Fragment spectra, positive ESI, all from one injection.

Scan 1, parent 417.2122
(123.0431,100)(C7H7O2+)  (81.0692,92)(C6H9+)  (79.0536,78)(C6H7+)  (237.1485,72)(C14H21O3+)  (67.0539,66)(C5H7+)
(149.0594,57)(C9H9O2+)  (219.1367,51)(C14H19O2+)  (97.0635,46)  (149.1315,44)(C11H17+)  (105.0676,41)
Best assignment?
C20H33O9+; most likely C20H32O9 as [M+H]+. No structure assigned. A better scan would help confirm this. Confidence 0.76. Observed at 1.3 min.

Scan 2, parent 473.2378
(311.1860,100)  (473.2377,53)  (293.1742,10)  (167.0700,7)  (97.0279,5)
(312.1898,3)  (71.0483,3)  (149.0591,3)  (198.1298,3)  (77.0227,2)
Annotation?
Losses from the precursor: C6H10O5 to 311.1860, C6H12O6 to 293.1742. Observed at 1.4 min.

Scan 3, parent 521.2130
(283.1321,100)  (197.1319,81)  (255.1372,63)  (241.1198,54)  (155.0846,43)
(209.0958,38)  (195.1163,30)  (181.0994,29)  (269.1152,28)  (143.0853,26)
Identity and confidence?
Small ions: 155.0846 C12H11+, 143.0853 C11H11+. Observed at 1.6 min.

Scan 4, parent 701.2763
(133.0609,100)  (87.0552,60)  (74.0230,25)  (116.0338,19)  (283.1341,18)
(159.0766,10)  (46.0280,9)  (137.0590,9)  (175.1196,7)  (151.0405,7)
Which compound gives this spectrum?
Small ions: 116.0338 C4H6NO3+, 87.0552 C3H7N2O+, 74.0230 C2H4NO2+. Observed at 1.6 min.

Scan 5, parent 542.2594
(345.1698,100)(C20H25O5+)  (271.1694,91)(C18H23O2+)  (317.1753,47)(C19H25O4+)  (542.2604,17)(C26H40NO11+ (precursor))  (363.1791,14)(C20H27O6+)
(346.1708,10)  (327.1570,8)  (313.1424,8)  (295.1920,8)  (257.1529,7)(C17H21O2+)
Which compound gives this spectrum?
C26H40NO11+; most likely C26H36O11 as [M+NH4]+. No structure assigned. Confidence 0.76. Observed at 1.6 min.

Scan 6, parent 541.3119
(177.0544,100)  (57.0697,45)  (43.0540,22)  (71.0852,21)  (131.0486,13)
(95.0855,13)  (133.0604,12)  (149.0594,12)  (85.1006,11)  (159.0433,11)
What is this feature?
Small ions: 95.0855 C7H11+, 85.1006 C6H13+, 71.0852 C5H11+, 57.0697 C4H9+, 43.0540 C3H7+. Formula candidates: C27H45N2O9+ (score 0.30, explains 92%). Observed at 1.9 min.

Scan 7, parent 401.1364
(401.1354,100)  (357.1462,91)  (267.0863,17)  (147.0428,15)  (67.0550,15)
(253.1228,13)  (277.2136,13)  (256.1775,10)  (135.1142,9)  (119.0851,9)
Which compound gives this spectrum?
Losses from the precursor: CO2 to 357.1462. Small ions: 119.0851 C9H11+. Observed at 2.0 min.

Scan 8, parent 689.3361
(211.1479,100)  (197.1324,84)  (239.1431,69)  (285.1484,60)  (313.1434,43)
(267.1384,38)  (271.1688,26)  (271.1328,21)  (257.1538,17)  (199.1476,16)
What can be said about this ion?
Formula candidates: C33H53O15+ (score 0.68, explains 100%). If right, neutral C33H52O15, [M+H]+. Assuming C33H53O15+: main product ions: 313.1434 C19H21O4+, 285.1484 C18H21O3+, 271.1688 C18H23O2+, 271.1328 C17H19O3+, 267.1384 C18H19O2+, 257.1538 C17H21O2+, 239.1431 C17H19O+, 211.1479 C16H19+, 199.1476 C15H19+, 197.1324 C15H17+. Observed at 2.5 min.

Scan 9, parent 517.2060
(71.0486,100)(C4H7O+)  (43.0537,55)(C3H7+)  (83.0492,43)(C5H7O+)  (55.0536,20)(C4H7+)  (157.1007,12)(C12H13+)
(111.0050,10)(C3H4NaO3+)  (43.0171,7)(C2H3O+)  (159.1013,5)(C8H15O3+)  (207.0647,4)(C11H11O4+)  (57.0339,4)(C3H5O+)
Annotation?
Tentatively CC=C(C)C(=O)OC(c1cc(OC)c2c(c1)OCO2)C(C)OC(=O)C(C)(O)C(C)OC(=O)CCC (C25H34O10, [M+Na]+). Confidence 0.53. Observed at 2.8 min.
Structure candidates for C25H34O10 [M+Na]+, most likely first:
CC=C(C)C(=O)OC(c1cc(OC)c2c(c1)OCO2)C(C)OC(=O)C(C)(O)C(C)OC(=O)CCC: 0.53
other: 0.47

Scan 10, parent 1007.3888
(179.0678,100)(C8H12NaO3+)  (515.1898,63)  (415.1356,44)  (83.0490,37)(C5H7O+)  (193.0842,19)
(291.1232,15)(C16H19O5+)  (515.3158,10)  (429.1507,9)(C21H26NaO8+)  (277.1057,6)(C15H17O5+)  (157.0863,5)(C8H13O3+)
Identity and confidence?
C50H64NaO20+; most likely C25H32O10 as [2M+Na]+. No structure assigned. This ion alone may not settle the call. Confidence 0.90. Observed at 3.0 min.

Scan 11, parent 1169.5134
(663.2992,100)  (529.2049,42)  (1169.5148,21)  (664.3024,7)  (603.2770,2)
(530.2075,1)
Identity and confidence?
Tentatively Escin, CC=C(C)C(=O)OC1C(OC(C)=O)C2(CO)C(O)CC3(C)C(=CCC4C5(C)CCC(OC6OC(C(=O)O)C(OC7OC(CO)C(O)C(O)C7O)C(O)C6OC6OC(CO)C(O)C(O)C6O)C(C)(CO)C5CCC43C)C2CC1(C)C or a related isomer (C55H86O24, [M+K]+). Confidence 0.60. Observed at 3.3 min.
Structure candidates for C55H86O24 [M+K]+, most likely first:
Escin, CC=C(C)C(=O)OC1C(OC(C)=O)C2(CO)C(O)CC3(C)C(=CCC4C5(C)CCC(OC6OC(C(=O)O)C(OC7OC(CO)C(O)C(O)C7O)C(O)C6OC6OC(CO)C(O)C(O)C6O)C(C)(CO)C5CCC43C)C2CC1(C)C: 0.60
other: 0.40

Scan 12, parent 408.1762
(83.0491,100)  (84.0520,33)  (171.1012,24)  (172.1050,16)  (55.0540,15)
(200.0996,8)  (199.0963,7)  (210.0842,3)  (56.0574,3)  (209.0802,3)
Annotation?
Small ions: 83.0491 C5H7O+, 55.0540 C4H7+. Observed at 3.3 min.

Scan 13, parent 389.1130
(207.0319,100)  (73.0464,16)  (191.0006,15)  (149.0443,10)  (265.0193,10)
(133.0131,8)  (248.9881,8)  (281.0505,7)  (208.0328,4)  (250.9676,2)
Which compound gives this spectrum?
Reads as siloxane background ion. Confidence 0.95. Observed at 3.5 min.

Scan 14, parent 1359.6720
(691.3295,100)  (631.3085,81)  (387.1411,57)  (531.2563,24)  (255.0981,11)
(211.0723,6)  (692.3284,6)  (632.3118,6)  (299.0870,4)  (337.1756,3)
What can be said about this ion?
Ion formula probably C68H104NaO26+. Much of the strong signal is not assigned to this ion. Observed at 4.0 min.

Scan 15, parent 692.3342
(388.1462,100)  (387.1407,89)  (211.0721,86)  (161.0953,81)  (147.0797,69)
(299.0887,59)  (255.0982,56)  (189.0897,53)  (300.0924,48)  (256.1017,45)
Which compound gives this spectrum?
Tentatively CC=C(C)C(=O)OC1C(C)=C2C(C1OC(=O)CCCCCCC)C(C)(OC(C)=O)CC(OC(=O)CCC)C(O)(C(C)(O)C(=O)O)C2O (C34H52O13, [M+Na]+). The selected precursor is its M+1 isotope peak. Confidence 0.58. Observed at 4.0 min.

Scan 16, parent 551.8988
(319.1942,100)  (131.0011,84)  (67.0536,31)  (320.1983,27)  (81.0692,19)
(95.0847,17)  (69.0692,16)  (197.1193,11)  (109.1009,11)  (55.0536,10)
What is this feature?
Small ions: 109.1009 C8H13+, 95.0847 C7H11+, 81.0692 C6H9+, 69.0692 C5H9+, 67.0536 C5H7+, 55.0536 C4H7+. Observed at 4.1 min.

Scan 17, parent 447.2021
(83.0488,100)(C5H7O+)  (55.0537,25)(C4H7+)  (189.0904,24)(C12H13O2+)  (231.1023,11)  (43.0176,10)(C2H3O+)
(213.0900,9)(C14H13O2+)  (171.0804,8)(C12H11O+)  (207.0997,7)  (215.1072,6)(C14H15O2+)  (270.1244,6)
What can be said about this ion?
C24H31O8+; most likely C24H30O8 as [M+H]+. No structure assigned. Confidence 0.78. Observed at 4.2 min.

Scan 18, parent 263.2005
(105.0695,100)(C8H9+)  (81.0694,92)(C6H9+)  (67.0538,82)(C5H7+)  (91.0538,70)(C7H7+)  (119.0852,58)(C9H11+)
(79.0535,51)(C6H7+)  (55.0541,43)(C4H7+)  (95.0850,38)(C7H11+)  (93.0693,31)(C7H9+)  (107.0850,28)(C8H11+)
Identity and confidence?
A weak lead: FA 17:3;O, C17H28O3, [M+H-H2O]+. Confidence 0.63. Observed at 4.6 min.

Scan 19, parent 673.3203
(673.3202,100)(C34H50NaO12+ (precursor))  (513.2474,27)  (613.2975,23)(C32H46NaO10+)  (249.0871,22)(C15H14NaO2+)  (575.5041,17)
(573.2701,13)(C31H41O10+)  (341.1715,11)(C19H26NaO4+)  (337.1760,10)(C20H26NaO3+)  (341.1358,9)  (231.1016,8)(C14H15O3+)
What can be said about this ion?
Ion formula probably C34H50NaO12+. Confidence 0.57. Observed at 4.6 min.

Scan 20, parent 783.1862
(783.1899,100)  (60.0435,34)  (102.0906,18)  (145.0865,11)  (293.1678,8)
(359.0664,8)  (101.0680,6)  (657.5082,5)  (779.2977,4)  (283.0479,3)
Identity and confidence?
Small ions: 145.0865 C7H13O3+, 60.0435 C2H6NO+. Observed at 7.0 min.

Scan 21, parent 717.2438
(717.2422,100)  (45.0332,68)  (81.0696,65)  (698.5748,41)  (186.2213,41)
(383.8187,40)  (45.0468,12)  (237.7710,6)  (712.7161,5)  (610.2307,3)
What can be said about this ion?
Small ions: 81.0696 C6H9+, 45.0332 C2H5O+. Observed at 7.2 min.

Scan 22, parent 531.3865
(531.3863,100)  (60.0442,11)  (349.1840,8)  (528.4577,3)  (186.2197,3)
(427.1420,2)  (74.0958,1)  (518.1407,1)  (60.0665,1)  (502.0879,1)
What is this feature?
Ion formula probably C27H56NaO8+. This ion alone may not settle the call. Observed at 9.3 min.

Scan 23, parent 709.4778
(134.9814,100)(CH5NaO4P+)  (83.0850,34)(C6H11+)  (575.5016,25)  (67.0536,25)(C5H7+)  (109.1011,18)(C8H13+)
(91.0531,17)(C7H7+)  (102.0913,17)  (57.0687,15)  (55.0533,15)(C4H7+)  (303.2271,13)(C18H32NaO2+)
Which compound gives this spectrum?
C38H71NaO8P+; most likely C38H71O8P as [M+Na]+. No structure assigned. Likely class: Glycerophospholipids. Confidence 0.90. Observed at 9.7 min.
Structure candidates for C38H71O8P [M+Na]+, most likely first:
CCCCCC=CCC=CCCCCCCCC(=O)OC(COC(=O)CCCCCCCCCCCCCCC)COP(=O)(O)OC: 0.30
CCCCCCC=CCC=CCCCCCCCC(=O)OC(COC(=O)CCCCCCCCCCCCCC)COP(=O)(O)OC: 0.08
CCCCC=CCC=CCCCCCCCC(=O)OC(COC(=O)CCCCCCCCCCCCCCCC)COP(=O)(O)OC: 0.04
CCCCCC=CCC=CCCCCCCCCCC(=O)OC(COC(=O)CCCCCCCCCCCCC)COP(=O)(O)OC: 0.04
CCCCCC=CCC=CCCCCCCCC(=O)OCC(COP(=O)(O)OC)OC(=O)CCCCCCCCCCCCCCC (in silico): 0.03
other: 0.51

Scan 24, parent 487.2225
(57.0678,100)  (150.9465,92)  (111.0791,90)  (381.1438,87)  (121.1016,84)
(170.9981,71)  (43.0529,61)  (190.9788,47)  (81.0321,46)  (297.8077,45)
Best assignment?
Ion formula probably C22H41KO7P+. This ion alone may not settle the call. Much of the strong signal is not assigned to this ion. Observed at 9.8 min.

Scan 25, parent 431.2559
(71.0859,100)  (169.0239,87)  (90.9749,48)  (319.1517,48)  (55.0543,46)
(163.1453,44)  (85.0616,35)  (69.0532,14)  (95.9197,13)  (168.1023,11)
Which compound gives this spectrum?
Ion formula probably C22H40O6P+. This ion alone may not settle the call. Much of the strong signal is not assigned to this ion. Observed at 9.8 min.

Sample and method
Source: Thapsia garganica
Preparation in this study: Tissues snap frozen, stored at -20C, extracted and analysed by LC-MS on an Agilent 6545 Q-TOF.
Dataset: Thapsia Chemical Defense
MassIVE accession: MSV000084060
